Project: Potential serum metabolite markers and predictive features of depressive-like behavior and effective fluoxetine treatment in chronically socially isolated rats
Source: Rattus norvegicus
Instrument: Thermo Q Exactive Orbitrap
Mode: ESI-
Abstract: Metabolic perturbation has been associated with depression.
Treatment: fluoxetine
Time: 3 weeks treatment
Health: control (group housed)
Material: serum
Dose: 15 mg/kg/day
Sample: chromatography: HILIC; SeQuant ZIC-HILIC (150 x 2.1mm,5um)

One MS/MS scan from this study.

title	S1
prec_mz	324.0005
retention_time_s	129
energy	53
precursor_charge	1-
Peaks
* 112.9440,27
* 202.0341,64 [C11H8NOS-]
* 229.0198,91
* 240.8440,29
* 244.0437,100 [C13H10NO2S-]
* 324.0003,56 [precursor]
ID: Ion formula probably C13H10NO5S2-.
Structure candidates for C13H11NO5S2 [M-H]-, most likely first: CN1c2ccccc2S(=O)c2cc(OS(=O)(=O)O)ccc21 (in silico) (11%) | none of these (89%)
